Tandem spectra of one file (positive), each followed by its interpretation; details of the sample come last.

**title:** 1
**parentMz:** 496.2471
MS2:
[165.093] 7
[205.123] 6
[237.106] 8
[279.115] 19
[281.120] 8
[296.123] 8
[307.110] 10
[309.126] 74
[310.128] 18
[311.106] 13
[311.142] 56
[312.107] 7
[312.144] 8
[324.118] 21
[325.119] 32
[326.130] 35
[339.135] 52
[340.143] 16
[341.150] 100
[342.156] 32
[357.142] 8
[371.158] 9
Ion formula probably C27H34N3O6+. tR 305 s.
Peaks: m/z 341.150 C19H21N2O4+ (loss of C8H13NO2); m/z 340.143 C19H20N2O4+•; m/z 339.135 C19H19N2O4+ (loss of C8H15NO2); m/z 325.119 C18H17N2O4+ (loss of C9H17NO2); m/z 311.142 C18H19N2O3+ (loss of C9H15NO3); m/z 309.126 C18H17N2O3+ (loss of C9H17NO3); m/z 307.110 C18H15N2O3+ (loss of C9H19NO3); m/z 279.115 C17H15N2O2+; m/z 205.123 C13H17O2+

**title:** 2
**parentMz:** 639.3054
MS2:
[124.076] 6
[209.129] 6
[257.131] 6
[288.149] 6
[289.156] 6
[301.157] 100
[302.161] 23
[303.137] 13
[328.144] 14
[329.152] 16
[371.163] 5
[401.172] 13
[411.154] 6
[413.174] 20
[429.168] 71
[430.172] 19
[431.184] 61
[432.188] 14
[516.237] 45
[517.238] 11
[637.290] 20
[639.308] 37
Candidate ion formulas, none certain: C33H43N4O9+ (score 0.16, explains 97%). tR 315 s.

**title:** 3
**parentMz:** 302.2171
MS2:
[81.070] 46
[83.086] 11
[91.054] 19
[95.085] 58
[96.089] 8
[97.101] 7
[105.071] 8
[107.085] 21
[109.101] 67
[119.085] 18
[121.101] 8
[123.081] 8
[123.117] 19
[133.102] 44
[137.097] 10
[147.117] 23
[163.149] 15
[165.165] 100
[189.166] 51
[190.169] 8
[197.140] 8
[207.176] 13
Ion formula probably C16H32NO2S+. A better scan would help confirm this. tR 320 s.
Peaks: m/z 207.176 C14H23O+ (loss of C2H9NOS); m/z 165.165 C12H21+ (loss of C4H11NO2S); m/z 163.149 C12H19+ (loss of C4H13NO2S); m/z 147.117 C11H15+ (loss of C5H17NO2S); m/z 137.097 C9H13O+ (loss of C7H19NOS); m/z 133.102 C10H13+ (loss of C6H19NO2S); m/z 123.117 C9H15+ (loss of C7H17NO2S); m/z 123.081 C8H11O+ (loss of C8H21NOS); m/z 121.101 C9H13+ (loss of C7H19NO2S); m/z 119.085 C9H11+ (loss of C7H21NO2S); m/z 109.101 C8H13+ (loss of C8H19NO2S); m/z 97.101 C7H13+; m/z 95.085 C7H11+; m/z 91.054 C7H7+; m/z 83.086 C6H11+; m/z 81.070 C6H9+

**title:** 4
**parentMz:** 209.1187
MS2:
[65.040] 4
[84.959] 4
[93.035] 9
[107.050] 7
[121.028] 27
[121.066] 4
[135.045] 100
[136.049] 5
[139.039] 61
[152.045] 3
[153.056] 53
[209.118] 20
Likely formula C12H16O3 ([M+H]+, ion C12H17O3+). tR 325 s.
Peaks: m/z 209.118 precursor; m/z 153.056 C8H9O3+ (loss of C4H8); m/z 139.039 C7H7O3+ (loss of C5H10); m/z 135.045 C8H7O2+ (loss of C4H10O); m/z 107.050 C7H7O+ (loss of C5H10O2)

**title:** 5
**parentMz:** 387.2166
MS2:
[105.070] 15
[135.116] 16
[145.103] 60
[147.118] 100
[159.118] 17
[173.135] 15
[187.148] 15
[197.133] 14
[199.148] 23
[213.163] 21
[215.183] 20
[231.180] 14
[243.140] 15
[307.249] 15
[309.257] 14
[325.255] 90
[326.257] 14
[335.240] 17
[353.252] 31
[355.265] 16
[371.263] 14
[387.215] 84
Mass differences fit HPO3 to 307.249. Fragments with one fitting formula: 159.118 C12H15+, 147.118 C11H15+, 145.103 C11H13+, 105.070 C8H9+. tR 344 s.

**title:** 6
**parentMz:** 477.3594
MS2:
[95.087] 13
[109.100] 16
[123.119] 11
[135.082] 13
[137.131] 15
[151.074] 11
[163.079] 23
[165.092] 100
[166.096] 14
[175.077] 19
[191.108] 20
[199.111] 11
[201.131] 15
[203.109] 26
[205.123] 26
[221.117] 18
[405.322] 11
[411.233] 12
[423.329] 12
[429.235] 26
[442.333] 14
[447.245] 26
The ion is C29H49O5+. tR 347 s.

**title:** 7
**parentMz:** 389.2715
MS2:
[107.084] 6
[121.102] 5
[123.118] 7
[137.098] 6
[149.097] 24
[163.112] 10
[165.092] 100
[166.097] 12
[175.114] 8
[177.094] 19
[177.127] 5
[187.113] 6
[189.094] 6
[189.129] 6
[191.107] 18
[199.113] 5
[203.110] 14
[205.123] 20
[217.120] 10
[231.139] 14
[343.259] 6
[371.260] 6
Likely formula C24H36O4 ([M+H]+, ion C24H37O4+). tR 398 s.
Chance of each structure for C24H36O4 [M+H]+: CC(=CCCC(C)CCCC1(C)CCc2c(C)c(O)c(C)c(C)c2O1)C(=O)O (in silico) 0.15; something else 0.85
Peaks: m/z 371.260 C24H35O3+ (loss of H2O); m/z 231.139 C15H19O2+ (loss of C9H18O2); m/z 205.123 C13H17O2+ (loss of C11H20O2); m/z 199.113 C14H15O+ (loss of C10H22O3); m/z 191.107 C12H15O2+ (loss of C12H22O2); m/z 189.129 C13H17O+; m/z 187.113 C13H15O+; m/z 165.092 C10H13O2+; m/z 163.112 C11H15O+; m/z 149.097 C10H13O+; m/z 123.118 C9H15+; m/z 121.102 C9H13+

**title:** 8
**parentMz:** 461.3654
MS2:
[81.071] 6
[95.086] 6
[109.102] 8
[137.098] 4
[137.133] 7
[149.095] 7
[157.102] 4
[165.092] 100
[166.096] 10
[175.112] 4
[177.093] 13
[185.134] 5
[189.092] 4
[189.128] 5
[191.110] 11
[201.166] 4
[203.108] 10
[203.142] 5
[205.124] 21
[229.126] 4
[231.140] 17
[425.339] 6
[M+H]+ of C29H48O4; a weak lead is 13'-carboxy-alpha-tocopherol, Cc1c(C)c2c(c(C)c1O)CCC(C)(CCCC(C)CCCC(C)CCCC(C)C(=O)O)O2 or something close to it. tR 401 s.
Chance of each structure for C29H48O4 [M+H]+: 13'-carboxy-alpha-tocopherol, Cc1c(C)c2c(c(C)c1O)CCC(C)(CCCC(C)CCCC(C)CCCC(C)C(=O)O)O2 0.32; something else 0.68
Peaks: m/z 231.140 C15H19O2+; m/z 205.124 C13H17O2+; m/z 203.108 C13H15O2+; m/z 189.128 C13H17O+; m/z 185.134 C14H17+; m/z 165.092 C10H13O2+; m/z 157.102 C12H13+; m/z 137.133 C10H17+; m/z 109.102 C8H13+; m/z 95.086 C7H11+

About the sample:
Source: Acinonyx jubatus
Acquired on: maXis
Material: feces
Time: day 7 of diet change
Health: healthy
Project: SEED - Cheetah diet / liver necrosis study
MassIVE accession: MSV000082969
